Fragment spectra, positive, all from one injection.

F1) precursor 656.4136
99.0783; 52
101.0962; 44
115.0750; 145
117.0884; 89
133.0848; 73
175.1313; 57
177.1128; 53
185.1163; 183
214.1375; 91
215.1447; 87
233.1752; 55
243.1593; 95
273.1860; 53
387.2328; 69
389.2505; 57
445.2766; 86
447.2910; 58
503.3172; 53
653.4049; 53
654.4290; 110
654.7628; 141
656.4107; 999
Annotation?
Fragments with one fitting formula: 115.0750 C6H11O2+, 101.0962 C6H13O+. RT = 7.7 min

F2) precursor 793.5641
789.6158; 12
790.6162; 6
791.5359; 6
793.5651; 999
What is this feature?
Tentative composition C40H82NaO13+. This ion alone may not settle the call. RT = 7.6 min

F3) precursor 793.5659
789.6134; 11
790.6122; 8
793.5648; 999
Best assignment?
Tentative composition C40H82NaO13+. This ion alone may not settle the call. RT = 7.6 min

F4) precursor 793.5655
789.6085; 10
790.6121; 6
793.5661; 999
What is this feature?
Tentative composition C40H82NaO13+. This ion alone may not settle the call. RT = 7.6 min

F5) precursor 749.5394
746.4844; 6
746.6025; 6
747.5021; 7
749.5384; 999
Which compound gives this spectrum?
Tentative composition C38H78NaO12+. This ion alone may not settle the call. RT = 7.6 min

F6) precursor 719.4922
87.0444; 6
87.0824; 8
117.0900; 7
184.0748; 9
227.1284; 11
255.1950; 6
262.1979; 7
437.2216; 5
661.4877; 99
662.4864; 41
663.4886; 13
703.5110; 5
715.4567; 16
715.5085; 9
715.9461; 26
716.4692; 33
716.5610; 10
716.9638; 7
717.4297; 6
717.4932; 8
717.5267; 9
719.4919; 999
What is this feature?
Tentative composition C36H72NaO12+. RT = 7.6 min

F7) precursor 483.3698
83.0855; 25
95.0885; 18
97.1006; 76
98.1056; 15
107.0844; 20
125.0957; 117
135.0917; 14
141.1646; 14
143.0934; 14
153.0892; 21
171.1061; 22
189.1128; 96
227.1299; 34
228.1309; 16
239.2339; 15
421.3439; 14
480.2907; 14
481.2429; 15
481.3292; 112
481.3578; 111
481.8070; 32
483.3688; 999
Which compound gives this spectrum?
Tentative composition C28H51O6+. A better scan would help confirm this. RT = 7.6 min

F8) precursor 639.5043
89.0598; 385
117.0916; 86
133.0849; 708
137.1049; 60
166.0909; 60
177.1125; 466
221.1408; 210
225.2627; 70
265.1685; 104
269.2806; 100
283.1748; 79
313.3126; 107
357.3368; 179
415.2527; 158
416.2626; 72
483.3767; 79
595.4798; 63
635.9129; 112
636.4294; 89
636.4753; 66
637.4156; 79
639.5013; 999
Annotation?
Tentative composition C34H71O10+. A better scan would help confirm this. (p = 0.78). RT = 7.7 min.
Possible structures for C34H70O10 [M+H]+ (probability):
0.15 CCCCCCCCCCCCCCCCOCCOCCOCCOCCOCCOCCOCCOCCOCCO
0.04 CC(C)(C)OCCCCCCCCCCCCCCOCCOCCOCCOCCOCCOCCOCCOCCO
0.81 other
Peak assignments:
117.0916 = C6H13O2+
283.1748 = C12H27O7+
357.3368 = C22H45O3+
415.2527 = C18H39O10+
639.5013 = C34H71O10+ precursor

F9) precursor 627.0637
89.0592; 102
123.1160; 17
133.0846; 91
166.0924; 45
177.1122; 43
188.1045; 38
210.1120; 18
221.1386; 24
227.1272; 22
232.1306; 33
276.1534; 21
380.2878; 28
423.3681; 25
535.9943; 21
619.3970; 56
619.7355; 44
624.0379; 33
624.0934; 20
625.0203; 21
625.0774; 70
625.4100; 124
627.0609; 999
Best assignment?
Fragments with one fitting formula: 123.1160 C9H15+, 89.0592 C4H9O2+. RT = 7.7 min

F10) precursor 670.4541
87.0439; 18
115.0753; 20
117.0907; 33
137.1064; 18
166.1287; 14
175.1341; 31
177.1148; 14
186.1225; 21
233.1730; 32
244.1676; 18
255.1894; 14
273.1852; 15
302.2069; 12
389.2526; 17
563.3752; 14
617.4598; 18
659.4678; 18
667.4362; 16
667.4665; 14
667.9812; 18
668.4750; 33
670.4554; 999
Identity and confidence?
Fragments with one fitting formula: 137.1064 C8H13N2+, 117.0907 C6H13O2+, 115.0753 C6H11O2+, 87.0439 C4H7O2+. RT = 7.7 min

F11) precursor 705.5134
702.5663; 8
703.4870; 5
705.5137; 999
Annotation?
Tentative composition C36H74NaO11+. This ion alone may not settle the call. RT = 7.7 min

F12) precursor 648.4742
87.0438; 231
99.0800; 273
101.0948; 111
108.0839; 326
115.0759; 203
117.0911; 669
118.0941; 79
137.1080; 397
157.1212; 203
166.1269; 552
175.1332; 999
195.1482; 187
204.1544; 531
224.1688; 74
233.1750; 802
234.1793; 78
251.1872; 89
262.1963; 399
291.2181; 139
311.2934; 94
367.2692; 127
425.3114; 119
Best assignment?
Fragments with one fitting formula: 117.0911 C6H13O2+, 115.0759 C6H11O2+, 87.0438 C4H7O2+. RT = 7.6 min

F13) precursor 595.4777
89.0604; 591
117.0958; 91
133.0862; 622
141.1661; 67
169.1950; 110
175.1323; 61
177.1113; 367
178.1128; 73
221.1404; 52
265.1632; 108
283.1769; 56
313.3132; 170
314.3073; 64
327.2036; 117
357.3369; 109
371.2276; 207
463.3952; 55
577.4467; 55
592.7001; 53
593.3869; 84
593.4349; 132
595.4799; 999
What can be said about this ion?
Likely formula C32H66O9 ([M+H]+, ion C32H67O9+). A better scan would help confirm this. (p = 0.77). RT = 7.7 min.
Possible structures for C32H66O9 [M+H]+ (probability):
0.34 CCCCCCCCCCCCCCCCOCCOCCOCCOCCOCCOCCOCCOCCO
0.04 CC(C)(C)OCCCCCCCCCCCCCCOCCOCCOCCOCCOCCOCCOCCO
0.03 CCCCCCCCCCCCCCCCC(O)COCCOCCOCCOCCOCCOCCOCCO
0.59 other
Peak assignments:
169.1950 = C12H25+
175.1323 = C9H19O3+
265.1632 = C12H25O6+
357.3369 = C22H45O3+
371.2276 = C16H35O9+
595.4799 = C32H67O9+ precursor

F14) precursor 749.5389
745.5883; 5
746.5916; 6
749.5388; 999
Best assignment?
Tentative composition C38H78NaO12+. This ion alone may not settle the call. RT = 7.6 min

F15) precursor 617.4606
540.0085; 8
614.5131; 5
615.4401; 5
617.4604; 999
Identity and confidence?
Tentative composition C32H66NaO9+. This ion alone may not settle the call. RT = 7.7 min
